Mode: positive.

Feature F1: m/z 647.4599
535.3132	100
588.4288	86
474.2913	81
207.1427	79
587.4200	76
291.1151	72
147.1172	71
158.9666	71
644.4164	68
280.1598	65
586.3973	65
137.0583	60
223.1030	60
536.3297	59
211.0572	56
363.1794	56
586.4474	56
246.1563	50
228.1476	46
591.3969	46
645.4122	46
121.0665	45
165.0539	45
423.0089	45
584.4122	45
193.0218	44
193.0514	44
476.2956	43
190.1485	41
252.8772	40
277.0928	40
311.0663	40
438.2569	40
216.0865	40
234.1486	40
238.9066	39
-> Losses from the precursor: C4H8 to 591.3969. Composition C42H64O3P+; not identified further. This scan alone may not settle the call. Much of the strong signal is not assigned to this ion. Retention 7.8 min.

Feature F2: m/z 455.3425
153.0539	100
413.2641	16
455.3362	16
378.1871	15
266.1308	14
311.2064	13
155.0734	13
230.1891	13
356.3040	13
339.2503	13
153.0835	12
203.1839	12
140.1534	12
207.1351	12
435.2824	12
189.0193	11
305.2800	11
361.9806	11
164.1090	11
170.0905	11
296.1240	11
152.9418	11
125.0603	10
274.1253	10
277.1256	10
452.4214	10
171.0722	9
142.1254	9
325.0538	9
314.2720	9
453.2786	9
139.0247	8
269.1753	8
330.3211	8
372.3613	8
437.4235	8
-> Tentative composition C26H47O6+. Another ion of the same compound would help confirm this. Retention 7.9 min.

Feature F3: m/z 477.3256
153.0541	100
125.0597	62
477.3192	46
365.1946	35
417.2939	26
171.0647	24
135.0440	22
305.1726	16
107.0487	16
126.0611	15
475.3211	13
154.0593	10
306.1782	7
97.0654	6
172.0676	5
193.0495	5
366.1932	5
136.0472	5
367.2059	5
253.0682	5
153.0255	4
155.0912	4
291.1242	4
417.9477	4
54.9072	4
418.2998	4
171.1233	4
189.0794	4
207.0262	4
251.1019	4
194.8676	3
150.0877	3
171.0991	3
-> Likely formula C26H46O6 ([M+Na]+, ion C26H46NaO6+). (p = 0.87). Retention 7.9 min.
Candidates for C26H46O6 [M+Na]+, with the chance of each: CCCCC(CC)COC(=O)C1CCC(OC(C)=O)CC1C(=O)OCC(CC)CCCC (in silico): 0.06; CCCCC(CC)COC(=O)C1CC(OC(C)=O)CC(C(=O)OCC(CC)CCCC)C1 (in silico): 0.04; other: 0.90

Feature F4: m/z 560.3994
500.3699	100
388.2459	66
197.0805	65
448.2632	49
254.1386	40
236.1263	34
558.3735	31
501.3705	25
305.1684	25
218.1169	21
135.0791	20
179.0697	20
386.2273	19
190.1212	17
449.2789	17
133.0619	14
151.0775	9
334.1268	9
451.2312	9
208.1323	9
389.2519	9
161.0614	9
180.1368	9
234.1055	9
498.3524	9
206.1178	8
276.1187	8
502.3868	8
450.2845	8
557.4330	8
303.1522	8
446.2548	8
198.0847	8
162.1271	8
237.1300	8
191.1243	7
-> Tentative composition C31H55NNaO6+. This scan alone may not settle the call. (p = 0.65). Retention 7.9 min.

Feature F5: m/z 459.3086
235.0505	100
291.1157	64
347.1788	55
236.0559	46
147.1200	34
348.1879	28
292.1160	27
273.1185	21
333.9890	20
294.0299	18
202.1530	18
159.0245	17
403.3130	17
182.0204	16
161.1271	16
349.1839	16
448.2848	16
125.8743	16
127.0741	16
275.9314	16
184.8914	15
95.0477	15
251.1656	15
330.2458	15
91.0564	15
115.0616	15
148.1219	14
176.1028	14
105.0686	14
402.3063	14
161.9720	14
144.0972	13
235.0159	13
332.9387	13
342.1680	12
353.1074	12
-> Tentative composition C26H44NaO5+. Another ion of the same compound would help confirm this. Much of the strong signal is not assigned to this ion. Retention 8.1 min.

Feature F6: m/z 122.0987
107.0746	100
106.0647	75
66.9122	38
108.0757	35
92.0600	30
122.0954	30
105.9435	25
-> Tentatively N,N-Dimethylaniline, CN(C)c1ccccc1 (C8H11N, [M+H]+). Much of the strong signal is not assigned to this ion. Retention 8.1 min.

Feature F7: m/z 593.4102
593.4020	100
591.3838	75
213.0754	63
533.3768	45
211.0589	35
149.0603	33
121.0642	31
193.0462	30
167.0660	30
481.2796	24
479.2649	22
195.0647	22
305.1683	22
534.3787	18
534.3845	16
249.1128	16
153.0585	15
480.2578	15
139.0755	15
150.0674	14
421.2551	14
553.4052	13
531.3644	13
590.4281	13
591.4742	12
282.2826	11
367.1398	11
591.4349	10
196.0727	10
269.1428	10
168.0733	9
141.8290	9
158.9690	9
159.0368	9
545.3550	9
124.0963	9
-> Tentative composition C32H58NaO8+. This scan alone may not settle the call. (p = 0.73). Retention 8.3 min.
Candidates for C32H58O8 [M+Na]+, with the chance of each: tris(2-ethylhexyl) 2-acetyloxypropane-1,2,3-tricarboxylate, CCCCC(CC)COC(=O)CC(CC(=O)OCC(CC)CCCC)(OC(C)=O)C(=O)OCC(CC)CCCC: 0.36; CC(=O)OC(CC(=O)OCCCCCC(C)C)(CC(=O)OCCCCCC(C)C)C(=O)OCCCCCC(C)C: 0.04; other: 0.60

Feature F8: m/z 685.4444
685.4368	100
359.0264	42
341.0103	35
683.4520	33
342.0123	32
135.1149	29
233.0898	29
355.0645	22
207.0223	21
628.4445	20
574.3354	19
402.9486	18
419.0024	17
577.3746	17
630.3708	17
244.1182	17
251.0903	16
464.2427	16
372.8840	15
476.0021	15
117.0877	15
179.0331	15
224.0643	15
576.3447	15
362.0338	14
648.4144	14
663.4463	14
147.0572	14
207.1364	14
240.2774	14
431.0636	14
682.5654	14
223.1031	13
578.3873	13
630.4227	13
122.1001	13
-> Tentative composition C42H63NaO4P+. Another ion of the same compound would help confirm this. Retention 8.3 min.

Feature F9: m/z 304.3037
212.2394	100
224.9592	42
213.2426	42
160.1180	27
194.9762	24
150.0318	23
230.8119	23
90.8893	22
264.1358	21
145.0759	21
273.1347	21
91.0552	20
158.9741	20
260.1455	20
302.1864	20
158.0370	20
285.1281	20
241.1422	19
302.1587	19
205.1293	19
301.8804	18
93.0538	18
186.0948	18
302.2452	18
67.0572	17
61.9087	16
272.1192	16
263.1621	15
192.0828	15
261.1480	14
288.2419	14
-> Tentative composition C21H38N+. This scan alone may not settle the call. Much of the strong signal is not assigned to this ion. Retention 8.4 min.

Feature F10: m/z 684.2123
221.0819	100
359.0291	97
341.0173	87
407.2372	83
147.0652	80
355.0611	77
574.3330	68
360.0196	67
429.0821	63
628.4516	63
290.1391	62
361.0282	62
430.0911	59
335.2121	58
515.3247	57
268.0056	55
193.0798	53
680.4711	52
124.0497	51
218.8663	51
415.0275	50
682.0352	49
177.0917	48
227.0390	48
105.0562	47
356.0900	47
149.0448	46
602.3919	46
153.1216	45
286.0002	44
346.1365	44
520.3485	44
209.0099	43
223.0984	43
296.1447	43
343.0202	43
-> Likely siloxane background ion. This scan alone may not settle the call. (p = 0.84). Retention 8.4 min.

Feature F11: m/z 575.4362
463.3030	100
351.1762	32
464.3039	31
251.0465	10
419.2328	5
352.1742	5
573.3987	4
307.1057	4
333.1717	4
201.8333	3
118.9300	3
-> Likely formula C33H60O6 ([M+Na]+, ion C33H60NaO6+). (p = 0.73). Retention 8.5 min.
Candidates for C33H60O6 [M+Na]+, with the chance of each: tris(2-ethylhexyl) cyclohexane-1,2,4-tricarboxylate, CCCCC(CC)COC(=O)C1CCC(C(=O)OCC(CC)CCCC)C(C(=O)OCC(CC)CCCC)C1: 0.30; tris(2-ethylhexyl) cyclohexane-1,3,5-tricarboxylate, CCCCC(CC)COC(=O)C1CC(C(=O)OCC(CC)CCCC)CC(C(=O)OCC(CC)CCCC)C1: 0.10; tris(2-ethylhexyl) cyclohexane-1,2,3-tricarboxylate, CCCCC(CC)COC(=O)C1CCCC(C(=O)OCC(CC)CCCC)C1C(=O)OCC(CC)CCCC: 0.04; tris(6-methylheptyl) cyclohexane-1,2,4-tricarboxylate, CC(C)CCCCCOC(=O)C1CCC(C(=O)OCCCCCC(C)C)C(C(=O)OCCCCCC(C)C)C1: 0.03; other: 0.53

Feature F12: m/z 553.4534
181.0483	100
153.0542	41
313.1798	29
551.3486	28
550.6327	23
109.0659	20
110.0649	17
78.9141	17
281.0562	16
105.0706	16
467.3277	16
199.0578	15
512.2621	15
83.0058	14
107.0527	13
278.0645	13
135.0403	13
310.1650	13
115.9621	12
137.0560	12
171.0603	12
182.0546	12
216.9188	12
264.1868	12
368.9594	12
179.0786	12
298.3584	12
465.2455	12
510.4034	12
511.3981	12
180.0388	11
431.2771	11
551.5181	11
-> Tentative composition C33H61O6+. Another ion of the same compound would help confirm this. Much of the strong signal is not assigned to this ion. Retention 8.5 min.

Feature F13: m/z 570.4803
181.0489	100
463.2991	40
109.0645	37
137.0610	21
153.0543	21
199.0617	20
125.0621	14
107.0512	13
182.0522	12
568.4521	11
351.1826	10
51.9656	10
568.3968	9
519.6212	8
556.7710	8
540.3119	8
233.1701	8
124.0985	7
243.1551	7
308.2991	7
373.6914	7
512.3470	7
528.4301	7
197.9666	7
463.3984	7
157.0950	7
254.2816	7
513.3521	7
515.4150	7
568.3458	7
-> Tentative composition C33H64NO6+. Another ion of the same compound would help confirm this. (p = 0.66). Retention 8.6 min.

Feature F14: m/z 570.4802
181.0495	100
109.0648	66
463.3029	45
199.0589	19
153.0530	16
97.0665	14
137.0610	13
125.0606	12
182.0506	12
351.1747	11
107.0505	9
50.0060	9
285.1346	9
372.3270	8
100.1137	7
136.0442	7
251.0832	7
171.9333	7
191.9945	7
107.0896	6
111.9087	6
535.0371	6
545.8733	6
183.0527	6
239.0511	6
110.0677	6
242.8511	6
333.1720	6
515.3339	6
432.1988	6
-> Tentative composition C33H64NO6+. Another ion of the same compound would help confirm this. (p = 0.55). Retention 8.6 min.

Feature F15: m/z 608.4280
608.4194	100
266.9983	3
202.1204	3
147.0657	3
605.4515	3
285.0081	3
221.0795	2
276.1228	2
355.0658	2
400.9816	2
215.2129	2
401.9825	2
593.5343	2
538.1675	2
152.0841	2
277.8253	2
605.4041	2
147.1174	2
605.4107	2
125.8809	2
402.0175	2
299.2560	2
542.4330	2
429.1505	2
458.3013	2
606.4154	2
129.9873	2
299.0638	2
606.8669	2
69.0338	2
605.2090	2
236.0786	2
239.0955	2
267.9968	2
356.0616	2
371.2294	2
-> Tentative composition C36H60NNaO3P+. Another ion of the same compound would help confirm this. Retention 8.6 min.

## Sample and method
MS platform: maXis
Dose: 10 µM
Run type: standard
Extract: methanol
Project: NIH Pharmacologically Active Library
MassIVE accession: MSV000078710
